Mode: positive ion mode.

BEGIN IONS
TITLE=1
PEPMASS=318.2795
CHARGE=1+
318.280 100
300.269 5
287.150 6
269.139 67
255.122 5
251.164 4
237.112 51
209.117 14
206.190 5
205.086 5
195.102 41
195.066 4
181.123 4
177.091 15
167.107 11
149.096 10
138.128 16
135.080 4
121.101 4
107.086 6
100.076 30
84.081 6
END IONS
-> Composition C21H36NO+; not identified further. Much of the strong signal is not assigned to this ion. Elutes at 539 s.

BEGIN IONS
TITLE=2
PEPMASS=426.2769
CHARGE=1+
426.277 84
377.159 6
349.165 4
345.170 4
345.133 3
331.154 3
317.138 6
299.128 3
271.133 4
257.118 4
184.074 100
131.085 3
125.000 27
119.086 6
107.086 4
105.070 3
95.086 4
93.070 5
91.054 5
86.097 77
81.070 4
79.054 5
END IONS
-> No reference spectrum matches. Ranked ion formulas (unconfirmed): C23H41NO4P+, score 0.14. Low-mass fragments fit 119.086 C9H11+, 86.097 C5H12N+, 79.054 C6H7+. Elutes at 541 s.

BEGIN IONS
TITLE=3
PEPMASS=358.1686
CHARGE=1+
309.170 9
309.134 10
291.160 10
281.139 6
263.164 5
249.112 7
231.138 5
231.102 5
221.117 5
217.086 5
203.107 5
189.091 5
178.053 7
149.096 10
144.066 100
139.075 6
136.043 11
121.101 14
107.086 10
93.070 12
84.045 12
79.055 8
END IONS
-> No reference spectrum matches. Ranked ion formulas (unconfirmed): C17H28NO5S+, score 0.78. Assuming C17H28NO5S+: main product ions: 309.170 C17H25O5+, 291.160 C17H23O4+, 281.139 C15H21O5+, 263.164 C16H23O3+, 249.112 C14H17O4+, 231.138 C15H19O2+, 231.102 C14H15O3+, 221.117 C13H17O3+, 203.107 C13H15O2+, 189.091 C12H13O2+, 178.053 C6H12NO3S+, 149.096 C10H13O+, 144.066 C6H10NO3+, 139.075 C8H11O2+, 136.043 C4H10NO2S+, 121.101 C9H13+, 107.086 C8H11+, 93.070 C7H9+, 84.045 C4H6NO+, 79.055 C6H7+. Elutes at 541 s.

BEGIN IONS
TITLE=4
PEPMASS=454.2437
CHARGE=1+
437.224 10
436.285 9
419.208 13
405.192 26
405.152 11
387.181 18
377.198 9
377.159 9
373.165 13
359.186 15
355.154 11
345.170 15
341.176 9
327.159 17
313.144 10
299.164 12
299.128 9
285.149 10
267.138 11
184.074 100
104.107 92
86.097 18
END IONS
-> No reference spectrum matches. Ranked ion formulas (unconfirmed): C23H36NO8+, score 0.53. Assuming C23H36NO8+: main product ions: 419.208 C23H31O7+, 405.192 C22H29O7+, 387.181 C22H27O6+, 373.165 C21H25O6+, 359.186 C21H27O5+, 355.154 C21H23O5+, 345.170 C20H25O5+, 341.176 C21H25O4+, 327.159 C20H23O4+. Precursor loses H2O + NH3 to 419.208. Elutes at 542 s.

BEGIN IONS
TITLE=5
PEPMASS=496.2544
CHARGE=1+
461.213 43
447.210 100
429.190 82 C24H29O7+ (CH9NO2 lost)
415.176 57 C23H27O7+ (C2H11NO2 lost)
401.195 79 C23H29O6+ (C2H9NO3 lost)
387.184 62
387.136 44
369.170 76 C22H25O5+
355.154 51
341.176 59
337.144 43
327.160 43
309.148 58
229.122 45 C15H17O2+
145.101 52 C11H13+
123.080 43 C8H11O+
119.086 63 C9H11+
109.065 51 C7H9O+
107.086 59 C8H11+
105.070 43 C8H9+
95.086 45 C7H11+
93.070 51 C7H9+
END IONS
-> Composition C25H38NO9+; not identified further. (p = 1.00). Elutes at 544 s.

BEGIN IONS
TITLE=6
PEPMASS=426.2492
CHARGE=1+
377.197 61 C21H29O6+ (CH7NO lost)
377.158 48
359.186 49 C21H27O5+ (CH9NO2 lost)
349.202 42 C20H29O5+ (C2H7NO2 lost)
349.164 25 C19H25O6+ (C3H11NO lost)
345.170 90 C20H25O5+ (C2H11NO2 lost)
331.154 29 C19H23O5+ (C3H13NO2 lost)
327.160 35 C20H23O4+ (C2H13NO3 lost)
317.175 41 C19H25O4+
317.139 35
299.165 63 C19H23O3+
299.128 29
287.128 100
285.149 28
285.113 22
271.169 25
271.133 26
259.133 29
257.118 24
245.117 28
229.123 35 C15H17O2+
184.074 24 C9H12O4+•
END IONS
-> Likely formula C22H32O7 ([M+NH4]+, ion C22H36NO7+). (p = 0.94). Elutes at 545 s.

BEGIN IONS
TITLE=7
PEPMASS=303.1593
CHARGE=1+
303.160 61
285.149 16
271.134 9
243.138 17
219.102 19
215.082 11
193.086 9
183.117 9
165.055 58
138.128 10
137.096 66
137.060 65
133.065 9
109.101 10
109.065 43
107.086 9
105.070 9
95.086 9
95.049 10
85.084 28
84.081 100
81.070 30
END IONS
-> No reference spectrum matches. No confident formula. Precursor loses H2O to 285.149, C2H4O2 to 243.138. Low-mass fragments fit 138.128 C9H16N+, 137.096 C9H13O+, 137.060 C8H9O2+, 109.101 C8H13+, 109.065 C7H9O+, 107.086 C8H11+, 105.070 C8H9+, 95.086 C7H11+, 95.049 C6H7O+, 84.081 C5H10N+, 81.070 C6H9+. Often a marker: 84.081 (lysine or pipecolate immonium); isomers are possible. Elutes at 545 s.

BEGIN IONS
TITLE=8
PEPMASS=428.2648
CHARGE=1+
379.213 5 C21H31O6+ (CH7NO lost)
379.174 3
361.202 12 C21H29O5+ (CH9NO2 lost)
347.186 5 C20H27O5+ (C2H11NO2 lost)
329.175 11 C20H25O4+ (C2H13NO3 lost)
321.170 3
311.164 4
301.180 3
287.164 4
283.170 3
273.112 4
269.154 3
191.070 3
181.122 100 C11H17O2+
163.112 20 C11H15O+
157.101 3
149.060 4
143.070 6 C7H11O3+
125.060 11 C7H9O2+
123.080 3
121.101 2
115.075 4
END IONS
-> Likely formula C22H34O7 ([M+NH4]+, ion C22H38NO7+). (p = 0.88). Elutes at 550 s.

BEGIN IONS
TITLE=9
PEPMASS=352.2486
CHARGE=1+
335.185 100
320.151 50
317.175 87
303.159 94
303.123 77
289.180 48 C18H25O3+ (C2H9NO lost)
285.149 69
275.164 51 C17H23O3+ (C3H11NO lost)
275.128 83
257.154 77 C17H21O2+ (C3H13NO2 lost)
243.138 44
243.102 68
229.122 41
215.107 56
205.123 58 C13H17O2+
187.112 49 C13H15O+
169.101 48 C13H13+
145.101 61 C11H13+
119.086 60 C9H11+
107.086 43 C8H11+
84.081 48
81.070 41 C6H9+
END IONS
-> Composition C20H34NO4+; not identified further. (p = 0.96). Elutes at 552 s.

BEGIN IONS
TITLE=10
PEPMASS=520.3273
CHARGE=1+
193.086 47 C11H13O3+
187.076 47 C12H11O2+
175.076 100 C11H11O2+
159.081 49 C11H11O+
155.026 90
147.081 59 C10H11O+
145.101 62 C11H13+
133.101 51 C10H13+
133.065 49 C9H9O+
131.086 60 C10H11+
131.049 54 C9H7O+
129.070 46 C10H9+
121.065 53 C8H9O+
119.086 63 C9H11+
107.086 58 C8H11+
105.070 67 C8H9+
95.086 73 C7H11+
95.049 50 C6H7O+
93.070 74 C7H9+
91.054 70 C7H7+
81.070 56 C6H9+
81.034 70 C5H5O+
END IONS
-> Likely formula C29H42O7 ([M+NH4]+, ion C29H46NO7+). (p = 0.83). Elutes at 556 s.

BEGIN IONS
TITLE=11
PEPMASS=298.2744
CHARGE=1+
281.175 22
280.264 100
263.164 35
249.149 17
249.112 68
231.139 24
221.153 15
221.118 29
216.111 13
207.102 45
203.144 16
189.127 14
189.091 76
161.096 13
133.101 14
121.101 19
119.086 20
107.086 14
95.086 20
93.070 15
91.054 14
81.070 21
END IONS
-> Composition C18H36NO2+; not identified further. Much of the strong signal is not assigned to this ion. Elutes at 557 s.

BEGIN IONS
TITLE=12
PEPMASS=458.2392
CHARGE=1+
409.188 100
391.172 54
381.195 38
377.160 89 C20H25O7+ (C2H11NO2 lost)
363.181 46 C20H27O6+ (C2H9NO3 lost)
359.149 52 C20H23O6+ (C2H13NO3 lost)
349.165 61 C19H25O6+
345.134 37 C19H21O6+
331.154 70 C19H23O5+
317.139 62
299.128 70
289.144 51
285.113 39
271.133 56
257.118 52
239.109 39
229.123 46 C15H17O2+
215.107 40 C14H15O2+
155.070 40 C8H11O3+
119.086 40 C9H11+
109.065 38 C7H9O+
107.086 38 C8H11+
END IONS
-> Likely formula C22H32O9 ([M+NH4]+, ion C22H36NO9+). (p = 0.95). Elutes at 557 s.

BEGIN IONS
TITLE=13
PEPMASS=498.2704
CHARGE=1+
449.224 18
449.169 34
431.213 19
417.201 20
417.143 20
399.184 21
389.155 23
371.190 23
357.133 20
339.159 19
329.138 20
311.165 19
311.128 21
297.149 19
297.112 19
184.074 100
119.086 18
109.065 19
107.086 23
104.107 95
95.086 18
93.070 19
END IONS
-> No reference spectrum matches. No confident formula. Low-mass fragments fit 119.086 C9H11+, 109.065 C7H9O+, 107.086 C8H11+, 104.107 C5H14NO+, 95.086 C7H11+, 93.070 C7H9+. Often a marker: 104.107 (choline); isomers are possible. Elutes at 557 s.

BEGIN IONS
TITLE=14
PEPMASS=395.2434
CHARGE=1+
363.217 100 C21H31O5+ (CH4O lost)
346.173 31
331.191 74 C20H27O4+ (C2H8O2 lost)
313.180 47 C20H25O3+ (C2H10O3 lost)
303.159 32
285.185 28 C19H25O2+
285.149 43
275.128 43
271.170 32
271.134 27
257.154 38
257.118 28
243.138 41
229.123 44
225.128 28
215.108 28 C14H15O2+
187.112 32 C13H15O+
173.096 31 C12H13O+
145.101 29 C11H13+
135.081 27 C9H11O+
107.086 33 C8H11+
83.049 27 C5H7O+
END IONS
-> Tentative composition C22H35O6+. (p = 0.88). Elutes at 564 s.

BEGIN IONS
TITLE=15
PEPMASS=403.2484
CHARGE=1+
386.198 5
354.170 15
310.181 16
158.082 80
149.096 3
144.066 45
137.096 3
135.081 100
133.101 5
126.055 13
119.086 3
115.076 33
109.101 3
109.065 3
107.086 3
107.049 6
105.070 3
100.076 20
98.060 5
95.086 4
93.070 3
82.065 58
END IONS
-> Tentative composition C24H35O5+. Much of the strong signal is not assigned to this ion. Elutes at 565 s.

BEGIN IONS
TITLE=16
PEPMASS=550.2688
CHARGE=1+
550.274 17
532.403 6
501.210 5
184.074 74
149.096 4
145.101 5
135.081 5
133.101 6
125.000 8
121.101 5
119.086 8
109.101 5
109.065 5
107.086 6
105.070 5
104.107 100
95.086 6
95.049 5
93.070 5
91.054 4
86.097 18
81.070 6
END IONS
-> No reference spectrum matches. No confident formula. Low-mass fragments fit 145.101 C11H13+, 135.081 C9H11O+, 133.101 C10H13+, 119.086 C9H11+, 109.101 C8H13+, 109.065 C7H9O+, 107.086 C8H11+, 104.107 C5H14NO+, 95.086 C7H11+, 95.049 C6H7O+, 93.070 C7H9+, 86.097 C5H12N+, 81.070 C6H9+. Often a marker: 104.107 (choline); isomers are possible. Elutes at 567 s.

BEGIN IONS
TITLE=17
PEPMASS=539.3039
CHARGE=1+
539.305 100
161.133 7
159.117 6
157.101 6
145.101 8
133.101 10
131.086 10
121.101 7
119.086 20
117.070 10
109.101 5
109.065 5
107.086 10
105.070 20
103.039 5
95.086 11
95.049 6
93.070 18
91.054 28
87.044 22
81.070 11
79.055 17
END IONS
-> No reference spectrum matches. Ranked ion formulas (unconfirmed): C29H47O7S+, score 0.74. Top candidate: [M+H]+ of C29H46O7S. Assuming C29H47O7S+: fragments: 161.133 C12H17+, 159.117 C12H15+, 157.101 C12H13+, 145.101 C11H13+, 133.101 C10H13+, 131.086 C10H11+, 121.101 C9H13+, 119.086 C9H11+, 117.070 C9H9+, 109.101 C8H13+, 109.065 C7H9O+, 107.086 C8H11+, 105.070 C8H9+, 103.039 C4H7O3+, 95.086 C7H11+, 95.049 C6H7O+, 93.070 C7H9+, 91.054 C7H7+, 87.044 C4H7O2+, 81.070 C6H9+, 79.055 C6H7+. Elutes at 569 s.

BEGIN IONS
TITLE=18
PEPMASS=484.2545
449.212 58
435.204 100
417.187 87
407.212 52
403.174 83
389.194 53
385.162 74
375.181 77 C21H27O6+
357.170 91 C21H25O5+
343.155 75
325.143 69
315.159 65
301.144 62
297.149 70
283.133 56
135.081 54 C9H11O+
133.101 52 C10H13+
121.101 54 C9H13+
109.065 56 C7H9O+
107.086 62 C8H11+
95.086 65 C7H11+
93.070 55 C7H9+
END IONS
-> Likely formula C24H34O9 ([M+NH4]+, ion C24H38NO9+). (p = 0.96). Elutes at 569 s.

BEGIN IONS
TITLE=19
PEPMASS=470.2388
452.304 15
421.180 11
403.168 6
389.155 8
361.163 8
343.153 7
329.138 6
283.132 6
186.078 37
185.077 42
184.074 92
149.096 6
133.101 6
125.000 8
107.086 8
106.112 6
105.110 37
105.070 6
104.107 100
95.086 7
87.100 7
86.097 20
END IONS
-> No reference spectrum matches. No confident formula. Low-mass fragments fit 149.096 C10H13O+, 133.101 C10H13+, 107.086 C8H11+, 105.070 C8H9+, 104.107 C5H14NO+, 95.086 C7H11+, 86.097 C5H12N+. Often a marker: 104.107 (choline); isomers are possible. Elutes at 570 s.

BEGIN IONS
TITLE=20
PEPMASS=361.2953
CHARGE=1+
329.175 39
329.139 17
301.180 21
301.144 19
287.165 33
283.170 22
269.154 20
269.118 17
255.232 29 C16H31O2+
241.122 16
237.222 100
219.211 37
151.112 24 C10H15O+
135.117 48 C10H15+
123.117 22 C9H15+
121.101 67 C9H13+
109.101 28 C8H13+
107.086 26 C8H11+
97.065 97 C6H9O+
95.086 40 C7H11+
93.070 26 C7H9+
81.070 39 C6H9+
END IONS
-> Tentative composition C20H41O5+. (p = 0.75). Elutes at 571 s.

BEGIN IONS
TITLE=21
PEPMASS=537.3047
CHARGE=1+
537.305 100 C27H46NaO9+ (precursor)
519.294 52 C27H44NaO8+ (H2O lost)
429.264 8 C26H37O5+
303.193 7 C17H28NaO3+
151.076 7 C9H11O2+
149.097 8 C10H13O+
145.101 9 C11H13+
139.016 7
133.102 7 C10H13+
131.086 7 C10H11+
123.081 8 C8H11O+
121.065 7 C8H9O+
119.085 9 C9H11+
109.101 8 C8H13+
109.065 10 C7H9O+
107.086 10 C8H11+
105.070 9 C8H9+
104.107 10
95.086 9 C7H11+
93.070 10 C7H9+
83.049 7 C5H7O+
81.070 7 C6H9+
END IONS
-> Likely formula C27H46O9 ([M+Na]+, ion C27H46NaO9+). A better scan would help confirm this. (p = 0.87). Elutes at 571 s.

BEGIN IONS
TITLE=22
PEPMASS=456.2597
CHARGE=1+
407.207 26 C22H31O7+ (CH7NO lost)
407.168 19
389.199 22
375.182 17 C21H27O6+ (C2H11NO2 lost)
347.186 17 C20H27O5+
347.149 17
329.175 23 C20H25O4+
269.154 15
176.038 34
169.101 15 C13H13+
145.101 35 C11H13+
144.066 100 C6H10NO3+
143.086 15 C11H11+
133.101 18 C10H13+
131.086 21 C10H11+
119.086 20 C9H11+
107.086 17 C8H11+
105.070 21 C8H9+
93.070 16 C7H9+
91.054 21 C7H7+
84.045 18 C4H6NO+
81.070 16 C6H9+
END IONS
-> Tentative composition C23H38NO8+. (p = 0.79). Elutes at 572 s.

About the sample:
Source given for the study: Ocean Environmental Samples
MS platform: Q Exactive
Study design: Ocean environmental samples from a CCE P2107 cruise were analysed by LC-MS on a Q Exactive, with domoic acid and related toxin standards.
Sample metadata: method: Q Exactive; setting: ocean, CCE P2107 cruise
Title: 220420 CCEP2107JA EnvMetabOrbi
Tags: Ocean
Accession: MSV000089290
